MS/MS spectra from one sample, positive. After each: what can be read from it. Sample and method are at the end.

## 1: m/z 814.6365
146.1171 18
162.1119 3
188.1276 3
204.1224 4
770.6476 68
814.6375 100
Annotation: Neutral losses: CO2 to 770.6476. Low-mass fragments fit 146.1171 C7H16NO2+. Observed at 1261 s.

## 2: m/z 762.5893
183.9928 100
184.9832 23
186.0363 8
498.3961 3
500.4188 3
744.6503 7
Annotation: Tentative composition C42H83NO8P+. What was isolated is the M+2 isotope of that ion. Observed at 1265 s.

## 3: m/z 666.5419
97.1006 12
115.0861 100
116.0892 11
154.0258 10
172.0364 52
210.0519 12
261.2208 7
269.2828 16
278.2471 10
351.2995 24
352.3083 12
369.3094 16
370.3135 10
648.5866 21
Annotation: Low-mass fragments fit 115.0861 C5H11N2O+, 97.1006 C7H13+. Observed at 1265 s.

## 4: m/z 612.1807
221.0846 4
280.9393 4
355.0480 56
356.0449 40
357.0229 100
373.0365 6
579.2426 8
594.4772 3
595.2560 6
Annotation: Reads as siloxane background ion. This scan alone may not settle the call. Estimated probability 0.93. Observed at 1267 s.

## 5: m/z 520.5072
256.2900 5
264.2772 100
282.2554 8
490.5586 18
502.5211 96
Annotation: Ion formula C34H66NO2+; adduct and structure open. This scan alone may not settle the call. Some main peaks are unassigned, so the spectrum may be mixed. Observed at 1274 s.

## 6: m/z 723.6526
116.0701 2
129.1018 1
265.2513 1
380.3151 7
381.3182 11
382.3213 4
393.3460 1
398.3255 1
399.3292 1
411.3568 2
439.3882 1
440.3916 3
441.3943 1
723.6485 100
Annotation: Low-mass fragments fit 129.1018 C6H13N2O+, 116.0701 C5H10NO2+. Observed at 1276 s.

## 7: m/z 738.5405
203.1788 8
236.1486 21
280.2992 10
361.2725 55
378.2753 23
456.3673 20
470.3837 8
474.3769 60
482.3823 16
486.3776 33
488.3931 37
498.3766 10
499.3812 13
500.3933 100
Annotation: Tentative composition C42H77NO7P+. Observed at 1278 s.

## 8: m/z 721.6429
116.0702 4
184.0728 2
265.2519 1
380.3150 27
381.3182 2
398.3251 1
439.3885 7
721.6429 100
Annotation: Low-mass fragments fit 116.0702 C5H10NO2+. Tentative formulas, best first: C44H85N2O5+, score 0.53. Observed at 1278 s.

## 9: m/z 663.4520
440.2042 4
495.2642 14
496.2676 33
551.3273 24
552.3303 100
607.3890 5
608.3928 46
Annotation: Ion C42H64O4P+, likely [M+H]+ of C42H63O4P; structure open. Some main peaks are unassigned, so the spectrum may be mixed. Observed at 1281 s.

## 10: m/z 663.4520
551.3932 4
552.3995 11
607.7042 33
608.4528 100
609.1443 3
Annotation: Tentative composition C42H64O4P+. This scan alone may not settle the call. Some main peaks are unassigned, so the spectrum may be mixed. Observed at 1281 s.

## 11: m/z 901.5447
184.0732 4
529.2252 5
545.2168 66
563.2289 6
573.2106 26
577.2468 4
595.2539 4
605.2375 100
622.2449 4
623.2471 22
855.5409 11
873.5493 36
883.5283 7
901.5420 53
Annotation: Neutral losses: CO to 873.5493, CH2O2 to 855.5409. Tentative composition C55H73N4O7+. Estimated probability 0.64. Observed at 1285 s.
Structure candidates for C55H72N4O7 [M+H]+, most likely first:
- C=Cc1c(C)c2cc3nc(c4c5[nH]c(cc6nc(cc1[nH]2)C(C=O)=C6CC)c(C)c5C(=O)C4(O)C(=O)OC)C(CCC(=O)OCC=C(C)CCCC(C)CCCC(C)CCCC(C)C)C3C (0.43)
- not listed (0.57)

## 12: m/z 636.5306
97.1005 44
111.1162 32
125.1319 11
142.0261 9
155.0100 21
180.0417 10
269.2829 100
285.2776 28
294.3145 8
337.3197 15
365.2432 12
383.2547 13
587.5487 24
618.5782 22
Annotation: Probably PE O-30:0, C35H74NO6P, as [M+H]+. Estimated probability 0.89. Observed at 1287 s.

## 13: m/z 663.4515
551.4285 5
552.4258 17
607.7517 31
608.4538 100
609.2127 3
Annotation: Ion formula C42H64O4P+; adduct and structure open. This scan alone may not settle the call. Some main peaks are unassigned, so the spectrum may be mixed. Observed at 1290 s.

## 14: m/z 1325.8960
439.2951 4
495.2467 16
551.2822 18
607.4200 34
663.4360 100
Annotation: Ion formula C84H127O8P2+; adduct and structure open. This ion alone may not settle the call. Some main peaks are unassigned, so the spectrum may be mixed. Observed at 1292 s.

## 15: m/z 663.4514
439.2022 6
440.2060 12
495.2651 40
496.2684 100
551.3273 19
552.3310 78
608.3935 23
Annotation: Ion formula C42H64O4P+; adduct and structure open. Observed at 1299 s.

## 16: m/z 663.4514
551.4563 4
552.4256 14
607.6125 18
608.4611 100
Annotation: Ion formula C42H64O4P+; adduct and structure open. This scan alone may not settle the call. Some main peaks are unassigned, so the spectrum may be mixed. Observed at 1299 s.

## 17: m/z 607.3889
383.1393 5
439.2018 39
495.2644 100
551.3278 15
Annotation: Neutral losses: C4H8 to 551.3278. Ion C38H56O4P+, likely [M+H]+ of C38H55O4P; structure open. Likely class: Organic phosphoric acids and derivatives. Estimated probability 0.88. Observed at 1300 s.
Structure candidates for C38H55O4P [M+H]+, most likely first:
- CC(C)(C)c1ccc(OP(=O)(Oc2ccc(C(C)(C)C)cc2C(C)(C)C)Oc2ccc(C(C)(C)C)cc2C(C)(C)C)cc1 (in silico) (0.16)
- (2-tert-butylphenyl) bis(2,4-ditert-butylphenyl) phosphate, CC(C)(C)c1ccc(OP(=O)(Oc2ccccc2C(C)(C)C)Oc2ccc(C(C)(C)C)cc2C(C)(C)C)c(C(C)(C)C)c1 (0.04)
- not listed (0.80)

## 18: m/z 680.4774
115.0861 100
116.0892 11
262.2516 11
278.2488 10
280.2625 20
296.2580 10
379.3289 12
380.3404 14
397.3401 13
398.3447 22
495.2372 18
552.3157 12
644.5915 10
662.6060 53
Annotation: Tentative composition C42H67NO4P+. This ion alone may not settle the call. Some main peaks are unassigned, so the spectrum may be mixed. Observed at 1301 s.

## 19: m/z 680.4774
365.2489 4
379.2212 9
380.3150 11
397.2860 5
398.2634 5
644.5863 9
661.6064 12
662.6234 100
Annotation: Tentative composition C42H67NO4P+. This ion alone may not settle the call. Some main peaks are unassigned, so the spectrum may be mixed. Observed at 1301 s.

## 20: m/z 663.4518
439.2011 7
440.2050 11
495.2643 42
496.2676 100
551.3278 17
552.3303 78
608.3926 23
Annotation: Ion formula C42H64O4P+; adduct and structure open. Some main peaks are unassigned, so the spectrum may be mixed. Observed at 1308 s.

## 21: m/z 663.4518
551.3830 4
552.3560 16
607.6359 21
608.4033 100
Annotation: Tentative composition C42H64O4P+. This scan alone may not settle the call. Observed at 1308 s.

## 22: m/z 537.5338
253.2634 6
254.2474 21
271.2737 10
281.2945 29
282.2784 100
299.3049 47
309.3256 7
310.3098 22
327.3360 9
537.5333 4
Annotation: [M+H]+ of C34H68N2O2; a weak lead is N-[2-(hexadecanoylamino)ethyl]hexadecanamide, CCCCCCCCCCCCCCCC(=O)NCCNC(=O)CCCCCCCCCCCCCCC or something close to it. Likely class: Fatty Acyls. Estimated probability 0.57. Observed at 1311 s.
Structure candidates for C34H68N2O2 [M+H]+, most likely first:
- N-[2-(hexadecanoylamino)ethyl]hexadecanamide, CCCCCCCCCCCCCCCC(=O)NCCNC(=O)CCCCCCCCCCCCCCC (0.57)
- CCCCCCCCCCCCCCCCCC(=O)NCCNC(=O)CCCCCCCCCCCCC (in silico) (0.04)
- not listed (0.39)

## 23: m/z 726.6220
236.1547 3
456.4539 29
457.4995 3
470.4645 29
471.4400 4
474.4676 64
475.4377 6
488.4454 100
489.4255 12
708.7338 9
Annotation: Ion formula C43H84NO7+; adduct and structure open. This scan alone may not settle the call. Observed at 1313 s.

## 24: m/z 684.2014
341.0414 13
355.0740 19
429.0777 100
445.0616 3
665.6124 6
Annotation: Reads as siloxane background ion. This scan alone may not settle the call. Estimated probability 0.93. Observed at 1322 s.

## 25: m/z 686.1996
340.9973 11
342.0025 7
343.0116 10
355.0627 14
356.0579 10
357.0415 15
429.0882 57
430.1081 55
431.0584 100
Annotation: Reads as siloxane background ion. This scan alone may not settle the call. Estimated probability 0.93. Observed at 1322 s.

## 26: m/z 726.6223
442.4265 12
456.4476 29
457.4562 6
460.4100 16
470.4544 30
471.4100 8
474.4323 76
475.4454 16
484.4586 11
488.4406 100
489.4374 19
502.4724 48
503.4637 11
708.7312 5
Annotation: Ion C43H84NO7+, likely [M+H]+ of C43H83NO7; structure open. This scan alone may not settle the call. Estimated probability 0.92. Observed at 1322 s.

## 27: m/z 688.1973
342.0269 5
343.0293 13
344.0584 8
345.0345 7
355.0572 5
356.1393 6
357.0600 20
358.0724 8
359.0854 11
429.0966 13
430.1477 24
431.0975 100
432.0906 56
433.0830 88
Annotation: Tentative formulas, best first: C34H35NNaO13+, score 0.14. Observed at 1323 s.

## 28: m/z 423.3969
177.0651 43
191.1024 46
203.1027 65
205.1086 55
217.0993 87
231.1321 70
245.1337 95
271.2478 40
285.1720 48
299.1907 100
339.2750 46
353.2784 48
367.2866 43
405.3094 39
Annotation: Tentative composition C31H51+. This scan alone may not settle the call. Some main peaks are unassigned, so the spectrum may be mixed. Observed at 1325 s.

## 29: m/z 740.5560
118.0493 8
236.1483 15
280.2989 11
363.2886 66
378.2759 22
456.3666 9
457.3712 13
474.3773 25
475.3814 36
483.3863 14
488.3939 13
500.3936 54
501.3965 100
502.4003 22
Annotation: Ion formula C42H79NO7P+; adduct and structure open. Observed at 1327 s.

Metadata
Source given for the study: soil microbial community
Mass spectrometer: LTQ Orbitrap Velos Pro
Run details: method: LC-MS/MS positive mode, reversed-phase lipidomics; time: 0 min after wet-up; material: arid grassland soil; treatment: dry soil, no rewetting
Title: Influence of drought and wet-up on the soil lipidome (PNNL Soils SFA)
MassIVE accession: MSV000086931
